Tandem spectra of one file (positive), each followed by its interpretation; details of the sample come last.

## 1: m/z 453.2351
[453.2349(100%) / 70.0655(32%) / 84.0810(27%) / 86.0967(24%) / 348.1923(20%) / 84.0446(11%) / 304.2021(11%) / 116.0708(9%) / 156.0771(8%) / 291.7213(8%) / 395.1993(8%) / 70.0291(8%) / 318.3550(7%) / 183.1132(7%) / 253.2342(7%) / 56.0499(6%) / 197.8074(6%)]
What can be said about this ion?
Ranked ion formulas (unconfirmed): C21H33N4O7+, score 0.23. Fragments with one fitting formula: 156.0771 C6H10N3O2+, 116.0708 C5H10NO2+, 86.0967 C5H12N+, 84.0810 C5H10N+, 84.0446 C4H6NO+, 70.0655 C4H8N+, 70.0291 C3H4NO+, 56.0499 C3H6N+. Commonly read as 86.0967 (leucine or isoleucine immonium), 84.0810 (lysine or pipecolate immonium), 84.0446 (glutamate or glutamine fragment), though other structures fit. RT = 125 s

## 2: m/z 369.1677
[181.0500(100%) = C9H9O4+ / 177.0551(43%) = C10H9O3+ / 182.0537(13%) / 70.0655(13%) = C4H8N+ / 145.0289(13%) = C9H5O2+ / 84.0810(11%) = C5H10N+ / 86.0966(10%) = C5H12N+ / 116.0707(7%) = C5H10NO2+ / 189.1237(7%) = C8H17N2O3+ / 129.1025(5%) = C6H13N2O+ / 178.0587(5%) / 211.0942(5%) / 136.0763(4%) = C8H10NO+ / 181.0842(4%) / 237.1101(4%) / 72.0812(4%) / 308.1975(4%) / 109.0652(4%) / 101.0601(4%) / 110.0716(4%) / 123.0421(4%) / 85.0286(3%) / 97.0650(3%) / 209.0789(3%) / 243.7498(3%) / 99.0443(3%) / 123.0809(3%) / 223.0933(3%)]
Best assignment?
Ion C17H25N2O7+, likely [M+H]+ of C17H24N2O7; structure open. A better scan would help confirm this. (p = 0.74). RT = 153 s.
Chance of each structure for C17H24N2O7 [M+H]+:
  COc1cc(C(=O)NCCCCC(NC(C)=O)C(=O)O)cc(OC)c1O (in silico), p=0.15
  none of these, p=0.85

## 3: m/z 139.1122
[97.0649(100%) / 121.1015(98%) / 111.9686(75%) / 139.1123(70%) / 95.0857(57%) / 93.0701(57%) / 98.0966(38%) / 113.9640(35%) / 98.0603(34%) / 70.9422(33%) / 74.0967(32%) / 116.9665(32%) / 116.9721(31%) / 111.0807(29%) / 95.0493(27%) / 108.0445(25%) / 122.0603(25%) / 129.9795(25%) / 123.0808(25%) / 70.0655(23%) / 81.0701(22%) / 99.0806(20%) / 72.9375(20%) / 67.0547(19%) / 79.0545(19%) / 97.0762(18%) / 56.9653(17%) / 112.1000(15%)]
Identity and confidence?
Neutral losses: H2O to 121.1015, C2H4 to 111.0807, C3H6 to 97.0649, C2H6O to 93.0701. Fragments with one fitting formula: 121.1015 C9H13+, 111.0807 C7H11O+, 99.0806 C6H11O+, 98.0966 C6H12N+, 97.0762 C5H9N2+, 97.0649 C6H9O+, 95.0857 C7H11+, 95.0493 C6H7O+, 93.0701 C7H9+, 81.0701 C6H9+, 79.0545 C6H7+, 70.0655 C4H8N+, 67.0547 C5H7+. Commonly read as 70.0655 (proline immonium), though other structures fit. RT = 153 s

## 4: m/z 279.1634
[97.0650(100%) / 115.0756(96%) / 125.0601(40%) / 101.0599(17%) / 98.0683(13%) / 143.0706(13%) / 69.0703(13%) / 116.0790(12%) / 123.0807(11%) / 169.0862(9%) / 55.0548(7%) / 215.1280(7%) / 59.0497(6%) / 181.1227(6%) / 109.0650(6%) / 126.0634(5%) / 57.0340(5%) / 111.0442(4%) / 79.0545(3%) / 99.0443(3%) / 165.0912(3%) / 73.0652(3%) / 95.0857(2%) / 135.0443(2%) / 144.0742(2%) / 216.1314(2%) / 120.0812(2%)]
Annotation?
Ion C12H24NO6+, likely [M+NH4]+ of C12H20O6; structure open. The selected precursor is its M+1 isotope peak. (p = 0.80). RT = 157 s

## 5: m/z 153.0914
[113.9639(100%) / 111.0807(88%) = C7H11O+ (loss of C2H2O) / 130.0173(46%) / 95.0856(40%) = C7H11+ (loss of C2H2O2) / 93.0700(39%) = C7H9+ (loss of C2H4O2) / 72.9375(35%) / 153.0912(33%) = C9H13O2+ precursor / 131.9745(30%) / 109.0650(26%) = C7H9O+ (loss of C2H4O) / 95.0492(24%) = C6H7O+ (loss of C3H6O) / 107.0856(24%) = C8H11+ (loss of CH2O2) / 97.0650(23%) = C6H9O+ (loss of C3H4O) / 102.0221(22%) / 90.9479(17%) / 99.0442(17%) = C5H7O2+ (loss of C4H6) / 67.0546(16%) = C5H7+ (loss of C4H6O2) / 79.0546(16%) = C6H7+ (loss of C3H6O2) / 126.0552(15%) / 125.0964(14%) = C8H13O+ (loss of CO) / 109.1013(14%) = C8H13+ (loss of CO2) / 137.0965(13%) / 149.9617(13%) / 81.0701(12%) = C6H9+ (loss of C3H4O2) / 111.0442(12%) = C6H7O2+ (loss of C3H6) / 108.0445(11%) / 135.0808(11%) = C9H11O+ (loss of H2O) / 136.0397(10%) / 107.0010(9%)]
Identity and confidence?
Ion C9H13O2+, likely [M+H]+ of C9H12O2; structure open. (p = 0.78). RT = 157 s

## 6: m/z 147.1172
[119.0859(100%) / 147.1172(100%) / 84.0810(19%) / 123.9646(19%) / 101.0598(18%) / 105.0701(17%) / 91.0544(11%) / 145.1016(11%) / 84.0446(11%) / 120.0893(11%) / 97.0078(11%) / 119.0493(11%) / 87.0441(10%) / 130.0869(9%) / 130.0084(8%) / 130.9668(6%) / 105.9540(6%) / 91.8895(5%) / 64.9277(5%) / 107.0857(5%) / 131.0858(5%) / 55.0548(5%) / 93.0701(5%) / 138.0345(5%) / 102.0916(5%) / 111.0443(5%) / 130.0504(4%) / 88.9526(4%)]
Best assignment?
Neutral losses: C2H4 to 119.0859, C3H6 to 105.0701, C4H8 to 91.0544. Fragments with one fitting formula: 145.1016 C11H13+, 119.0859 C9H11+, 107.0857 C8H11+, 105.0701 C8H9+, 91.0544 C7H7+. RT = 163 s

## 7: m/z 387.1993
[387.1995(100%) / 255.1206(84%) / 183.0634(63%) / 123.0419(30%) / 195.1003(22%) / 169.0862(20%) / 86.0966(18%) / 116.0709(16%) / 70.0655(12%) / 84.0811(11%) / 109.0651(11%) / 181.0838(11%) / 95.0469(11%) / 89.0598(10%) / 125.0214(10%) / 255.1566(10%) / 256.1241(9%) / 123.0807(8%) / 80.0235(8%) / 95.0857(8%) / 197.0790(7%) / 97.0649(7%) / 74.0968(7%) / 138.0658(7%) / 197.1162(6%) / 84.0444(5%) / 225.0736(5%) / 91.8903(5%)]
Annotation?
Neutral losses: C5H8O4 to 255.1566. Fragments with one fitting formula: 116.0709 C5H10NO2+, 109.0651 C7H9O+, 97.0649 C6H9O+, 95.0857 C7H11+, 89.0598 C4H9O2+, 86.0966 C5H12N+, 84.0811 C5H10N+, 84.0444 C4H6NO+, 74.0968 C4H12N+, 70.0655 C4H8N+. Commonly read as 86.0966 (leucine or isoleucine immonium), though other structures fit. RT = 166 s

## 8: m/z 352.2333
[97.0649(100%) = C6H9O+ / 101.0599(76%) = C5H9O2+ / 113.0599(58%) = C6H9O2+ / 123.0807(47%) / 95.0856(40%) = C7H11+ / 99.0442(30%) = C5H7O2+ / 111.0806(26%) = C7H11O+ / 131.0707(25%) = C6H11O3+ / 59.0496(22%) = C3H7O+ / 115.0757(21%) = C6H11O2+ / 55.0548(18%) = C4H7+ / 109.0651(17%) = C7H9O+ / 137.0964(17%) = C9H13O+ / 121.1014(16%) = C9H13+ / 141.0915(15%) = C8H13O2+ / 73.0651(14%) = C4H9O+ / 69.0703(14%) = C5H9+ / 215.1275(13%) / 57.0340(13%) = C3H5O+ / 85.0285(12%) = C4H5O2+ / 81.0701(12%) = C6H9+ / 93.0700(12%) = C7H9+ / 125.0601(11%) = C7H9O2+ / 139.0758(10%) = C8H11O2+ / 117.0549(10%) = C5H9O3+ / 71.0495(10%) = C4H7O+ / 352.2333(9%) = C16H34NO7+ precursor / 295.1517(9%)]
Identity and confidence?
Ion C16H34NO7+, likely [M+NH4]+ of C16H30O7; structure open. (p = 0.80). RT = 174 s

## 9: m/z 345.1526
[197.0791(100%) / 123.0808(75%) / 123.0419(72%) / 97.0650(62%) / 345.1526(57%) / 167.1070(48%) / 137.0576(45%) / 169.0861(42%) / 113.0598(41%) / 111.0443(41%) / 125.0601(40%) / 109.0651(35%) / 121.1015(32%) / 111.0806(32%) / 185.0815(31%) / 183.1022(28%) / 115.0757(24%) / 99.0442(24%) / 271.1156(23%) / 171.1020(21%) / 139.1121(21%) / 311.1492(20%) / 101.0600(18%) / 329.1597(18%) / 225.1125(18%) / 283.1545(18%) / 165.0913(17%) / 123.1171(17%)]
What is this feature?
Fragments with one fitting formula: 171.1020 C9H15O3+, 139.1121 C9H15O+, 125.0601 C7H9O2+, 123.1171 C9H15+, 121.1015 C9H13+, 115.0757 C6H11O2+, 113.0598 C6H9O2+, 111.0806 C7H11O+, 111.0443 C6H7O2+, 109.0651 C7H9O+, 101.0600 C5H9O2+, 99.0442 C5H7O2+, 97.0650 C6H9O+. RT = 177 s

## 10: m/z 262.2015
[99.0806(100%) = C6H11O+ / 209.1177(58%) / 181.1227(54%) = C11H17O2+ (loss of C2H11NO2) / 127.0757(48%) = C7H11O2+ / 101.0599(41%) = C5H9O2+ / 227.1281(41%) / 169.0863(32%) / 229.1438(28%) / 123.0808(28%) / 113.0600(26%) = C6H9O2+ / 109.1014(25%) = C8H13+ / 109.0651(22%) = C7H9O+ / 97.0649(19%) = C6H9O+ / 111.0808(19%) = C7H11O+ / 121.1016(19%) = C9H13+ / 57.0340(18%) = C3H5O+ / 163.1118(16%) = C11H15O+ (loss of C2H13NO3) / 83.0857(15%) = C6H11+ / 103.0392(14%) = C4H7O3+ / 111.0442(13%) = C6H7O2+ / 210.1210(13%) / 209.1539(13%) = C13H21O2+ (loss of 2 H2O + NH3) / 85.0286(12%) = C4H5O2+ / 99.0442(12%) = C5H7O2+ / 167.1069(12%) = C10H15O2+ (loss of C3H13NO2) / 125.0964(12%) = C8H13O+ / 59.0496(10%) = C3H7O+ / 81.0700(10%) = C6H9+]
Annotation?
Ion C13H28NO4+, likely [M+NH4]+ of C13H24O4; structure open. (p = 0.89). RT = 185 s

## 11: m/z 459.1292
[255.0653(100%) = C15H11O4+ / 256.0683(17%) / 123.0420(11%) / 123.0807(10%) / 195.0997(9%) / 86.0965(8%) / 181.0841(8%) / 97.0651(7%) = C6H9O+ / 253.1418(7%) / 91.8890(5%) / 70.0654(4%) / 137.0579(4%) / 386.6724(4%) / 99.0440(4%) = C5H7O2+ / 328.8100(4%) / 238.2110(4%) / 111.0806(4%) / 356.9129(4%) / 137.0969(4%) / 69.9119(3%)]
Annotation?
Best ion formula, uncertain: C23H23O10+. Likely class: Flavonoids. (p = 0.78). RT = 187 s.
Chance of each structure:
  Chrysin 7-(4''-acetylglucoside), CC(=O)OC1C(CO)OC(Oc2cc(O)c3c(=O)cc(-c4ccccc4)oc3c2)C(O)C1O as [M+H]+, p=0.17
  CC(=O)OCC1OC(Oc2cc(O)c3c(=O)cc(-c4ccccc4)oc3c2)C(O)C(O)C1O as [M+H]+, p=0.07
  CC(=O)OCC1OC(Oc2cc3ccc(O)cc3[o+]c2-c2ccc(O)cc2)C(O)C(O)C1O as [M]+, p=0.03
  none of these, p=0.73

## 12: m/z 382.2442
[97.0649(100%) = C6H9O+ / 123.0807(52%) / 101.0598(48%) = C5H9O2+ / 99.0442(34%) = C5H7O2+ / 141.0915(26%) = C8H13O2+ / 113.0599(22%) = C6H9O2+ / 115.0755(20%) = C6H11O2+ / 125.0601(19%) = C7H9O2+ / 95.0857(17%) = C7H11+ / 55.0548(16%) = C4H7+ / 121.1015(16%) = C9H13+ / 57.0340(15%) = C3H5O+ / 85.0286(14%) = C4H5O2+ / 59.0496(14%) = C3H7O+ / 111.0807(12%) = C7H11O+ / 139.0758(11%) = C8H11O2+ / 98.0683(11%) / 137.0965(10%) = C9H13O+ / 123.0420(10%) / 251.1261(10%) / 99.0807(10%) = C6H11O+ / 119.0858(9%) = C9H11+ / 157.0864(9%) = C8H13O3+ / 181.0846(8%) / 193.0847(8%) / 69.0703(7%) = C5H9+ / 71.0496(7%) = C4H7O+ / 73.0652(7%) = C4H9O+]
Which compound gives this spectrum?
Ion C17H36NO8+, likely [M+NH4]+ of C17H32O8; structure open. (p = 0.78). RT = 191 s

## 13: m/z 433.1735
[433.1738(100%) = C23H26N2NaO5+ precursor / 97.0650(26%) = C6H9O+ / 123.0808(19%) / 99.0443(19%) = C5H7O2+ / 169.0863(13%) = C9H13O3+ / 101.0600(12%) = C5H9O2+ / 115.0757(11%) = C6H11O2+ / 95.0858(10%) = C7H11+ / 111.0807(10%) = C7H11O+ / 109.0651(9%) = C7H9O+ / 74.0967(9%) = C4H12N+ / 113.0599(8%) = C6H9O2+ / 139.0757(8%) = C8H11O2+ / 121.1015(8%) = C9H13+ / 137.0966(7%) = C9H13O+ / 109.1014(6%) = C8H13+ / 125.0600(6%) = C7H9O2+ / 107.0856(5%) = C8H11+ / 141.0915(4%) = C8H13O2+ / 81.0701(4%) = C6H9+ / 111.0442(4%) = C6H7O2+ / 165.0913(4%) = C10H13O2+ / 83.0493(4%) = C5H7O+ / 125.0964(4%) = C8H13O+ / 93.0700(4%) = C7H9+ / 59.0496(4%) = C3H7O+ / 95.0491(3%) = C6H7O+ / 99.0806(3%) = C6H11O+]
Annotation?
[M+Na]+ of C23H26N2O5; best candidate, uncertain: COc1cc(C=CC(=O)NCCCCNC(=O)C=Cc2ccc(O)cc2)ccc1O. Likely class: Cinnamic acids and derivatives. Another ion of the same compound would help confirm this. (p = 0.66). RT = 202 s

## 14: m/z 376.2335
[97.0650(100%) = C6H9O+ / 123.0807(61%) / 99.0442(57%) = C5H7O2+ / 113.0599(47%) = C6H9O2+ / 115.0756(35%) = C6H11O2+ / 101.0599(33%) = C5H9O2+ / 95.0857(32%) = C7H11+ / 109.0651(31%) = C7H9O+ / 111.0806(22%) = C7H11O+ / 99.0806(21%) = C6H11O+ / 137.0965(20%) = C9H13O+ / 125.0600(20%) = C7H9O2+ / 111.0443(19%) = C6H7O2+ / 169.0862(19%) = C9H13O3+ / 109.1014(15%) = C8H13+ / 121.1016(15%) = C9H13+ / 141.0914(15%) = C8H13O2+ / 74.0967(15%) / 107.0857(14%) = C8H11+ / 55.0548(14%) = C4H7+ / 69.0702(13%) = C5H9+ / 165.0914(12%) = C10H13O2+ / 139.0757(12%) = C8H11O2+ / 71.0494(11%) = C4H7O+ / 127.0757(11%) = C7H11O2+ / 153.0911(11%) = C9H13O2+ / 155.1069(11%) = C9H15O2+ / 93.0701(11%) = C7H9+]
What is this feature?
Best ion formula, uncertain: C18H34NO7+. (p = 0.83). RT = 203 s

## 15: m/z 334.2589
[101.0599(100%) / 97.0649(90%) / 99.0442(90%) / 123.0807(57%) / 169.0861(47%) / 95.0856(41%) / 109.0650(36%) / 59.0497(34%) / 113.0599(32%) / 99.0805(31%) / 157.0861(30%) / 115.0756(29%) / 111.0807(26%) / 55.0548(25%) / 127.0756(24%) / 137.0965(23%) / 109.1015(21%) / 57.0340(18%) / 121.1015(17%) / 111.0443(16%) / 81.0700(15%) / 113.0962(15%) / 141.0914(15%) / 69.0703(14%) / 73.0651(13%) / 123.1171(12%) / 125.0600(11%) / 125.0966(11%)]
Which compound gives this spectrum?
Ranked ion formulas (unconfirmed): C17H36NO5+, score 0.87. Under C17H36NO5+: main product ions: 169.0861 C9H13O3+, 157.0861 C8H13O3+, 141.0914 C8H13O2+, 137.0965 C9H13O+, 127.0756 C7H11O2+, 125.0966 C8H13O+, 125.0600 C7H9O2+, 123.1171 C9H15+, 121.1015 C9H13+, 115.0756 C6H11O2+, 113.0962 C7H13O+, 113.0599 C6H9O2+, 111.0807 C7H11O+, 111.0443 C6H7O2+, 109.1015 C8H13+, 109.0650 C7H9O+, 101.0599 C5H9O2+, 99.0805 C6H11O+, 99.0442 C5H7O2+, 97.0649 C6H9O+, 95.0856 C7H11+, 81.0700 C6H9+, 73.0651 C4H9O+, 69.0703 C5H9+, 59.0497 C3H7O+, 57.0340 C3H5O+, 55.0548 C4H7+. RT = 206 s

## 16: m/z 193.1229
[135.0809(100%) = C9H11O+ (loss of C3H6O) / 135.1172(81%) = C10H15+ (loss of C2H2O2) / 89.0598(52%) / 109.0650(37%) = C7H9O+ (loss of C5H8O) / 135.0444(35%) = C8H7O2+ (loss of C4H10) / 107.0858(34%) = C8H11+ (loss of C4H6O2) / 151.1122(34%) = C10H15O+ (loss of C2H2O) / 119.0496(29%) = C8H7O+ (loss of C4H10O) / 137.0968(26%) = C9H13O+ (loss of C3H4O) / 149.0603(26%) = C9H9O2+ (loss of C3H8) / 119.0859(25%) = C9H11+ (loss of C3H6O2) / 193.1230(23%) = C12H17O2+ precursor / 128.0195(21%) / 85.0650(19%) = C5H9O+ / 109.1015(19%) = C8H13+ (loss of C4H4O2) / 121.1016(18%) = C9H13+ (loss of C3H4O2) / 93.0700(18%) = C7H9+ / 175.1123(17%) = C12H15O+ (loss of H2O) / 147.1173(16%) = C11H15+ (loss of CH2O2) / 133.1017(15%) = C10H13+ (loss of C2H4O2) / 105.0701(14%) = C8H9+ (loss of C4H8O2) / 159.1172(14%) / 111.0808(13%) = C7H11O+ (loss of C5H6O) / 130.0170(12%) / 123.0808(12%) / 87.0442(12%) = C4H7O2+ / 111.0443(12%) = C6H7O2+ (loss of C6H10) / 149.1329(11%) = C11H17+ (loss of CO2)]
Annotation?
Ion C12H17O2+, likely [M+H]+ of C12H16O2; structure open. (p = 0.77). RT = 208 s

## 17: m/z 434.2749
[97.0650(100%) = C6H9O+ / 99.0442(95%) = C5H7O2+ / 123.0808(80%) / 169.0861(60%) = C9H13O3+ / 101.0599(57%) = C5H9O2+ / 109.0651(45%) = C7H9O+ / 95.0856(40%) = C7H11+ / 111.0806(39%) = C7H11O+ / 115.0756(38%) = C6H11O2+ / 113.0599(37%) = C6H9O2+ / 137.0966(34%) = C9H13O+ / 74.0968(33%) / 121.1015(31%) = C9H13+ / 55.0548(25%) = C4H7+ / 157.0862(25%) = C8H13O3+ / 125.0602(19%) = C7H9O2+ / 93.0700(18%) = C7H9+ / 99.0806(16%) = C6H11O+ / 59.0497(16%) = C3H7O+ / 91.8900(16%) / 95.0493(16%) = C6H7O+ / 107.0857(15%) = C8H11+ / 118.0866(14%) / 81.0701(14%) = C6H9+ / 109.1014(13%) = C8H13+ / 71.0495(13%) = C4H7O+ / 111.0444(13%) = C6H7O2+ / 119.0858(12%) = C9H11+]
What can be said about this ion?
Best ion formula, uncertain: C21H40NO8+. (p = 0.89). RT = 208 s

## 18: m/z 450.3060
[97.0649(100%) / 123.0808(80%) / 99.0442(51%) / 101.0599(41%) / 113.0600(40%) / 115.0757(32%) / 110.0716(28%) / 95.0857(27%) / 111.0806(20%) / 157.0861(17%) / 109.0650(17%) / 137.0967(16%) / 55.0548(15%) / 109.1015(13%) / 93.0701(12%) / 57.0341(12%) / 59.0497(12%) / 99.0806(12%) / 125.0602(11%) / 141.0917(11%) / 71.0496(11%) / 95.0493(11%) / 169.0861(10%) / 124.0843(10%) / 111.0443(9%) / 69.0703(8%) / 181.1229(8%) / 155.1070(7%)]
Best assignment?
Ranked ion formulas (unconfirmed): C22H44NO8+, score 0.72. Under C22H44NO8+: fragments: 181.1229 C11H17O2+, 169.0861 C9H13O3+, 157.0861 C8H13O3+, 155.1070 C9H15O2+, 141.0917 C8H13O2+, 137.0967 C9H13O+, 125.0602 C7H9O2+, 115.0757 C6H11O2+, 113.0600 C6H9O2+, 111.0806 C7H11O+, 111.0443 C6H7O2+, 109.1015 C8H13+, 109.0650 C7H9O+, 101.0599 C5H9O2+, 99.0806 C6H11O+, 99.0442 C5H7O2+, 97.0649 C6H9O+, 95.0857 C7H11+, 95.0493 C6H7O+, 93.0701 C7H9+, 71.0496 C4H7O+, 69.0703 C5H9+, 59.0497 C3H7O+, 57.0341 C3H5O+, 55.0548 C4H7+. RT = 208 s

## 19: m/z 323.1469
[175.1098(100%) = C10H16NaO+ / 97.0649(96%) = C6H9O+ / 323.1472(82%) = C15H24NaO6+ precursor / 111.0807(81%) = C7H11O+ / 123.0807(71%) / 217.1204(52%) = C12H18NaO2+ / 85.0650(52%) = C5H9O+ / 57.0340(48%) = C3H5O+ / 69.0339(42%) = C4H5O+ / 263.1259(40%) = C13H20NaO4+ (loss of C2H4O2) / 99.0442(39%) = C5H7O2+ / 101.0600(37%) = C5H9O2+ / 121.1015(35%) = C9H13+ / 95.0857(34%) = C7H11+ / 113.0599(31%) = C6H9O2+ / 55.0548(30%) = C4H7+ / 99.0807(28%) = C6H11O+ / 59.0496(25%) = C3H7O+ / 109.0651(22%) = C7H9O+ / 125.0964(22%) = C8H13O+ / 112.0840(22%) / 137.0578(21%) = C6H10NaO2+ / 169.0862(21%) = C9H13O3+ / 203.1054(20%) = C11H16NaO2+ / 71.0496(19%) = C4H7O+ / 83.0494(19%) = C5H7O+ / 73.0652(19%) = C4H9O+ / 109.1015(18%) = C8H13+]
Annotation?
Ion C15H24NaO6+, likely [M+Na]+ of C15H24O6; structure open. Another ion of the same compound would help confirm this. (p = 0.80). RT = 217 s

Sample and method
Source: Mus musculus
Instrument: Q Exactive
Preparation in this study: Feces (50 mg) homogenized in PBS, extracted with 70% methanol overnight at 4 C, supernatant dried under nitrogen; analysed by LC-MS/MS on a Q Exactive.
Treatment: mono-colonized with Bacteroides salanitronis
Material: feces
Project: Mono-Colonized GF Reporter Mice
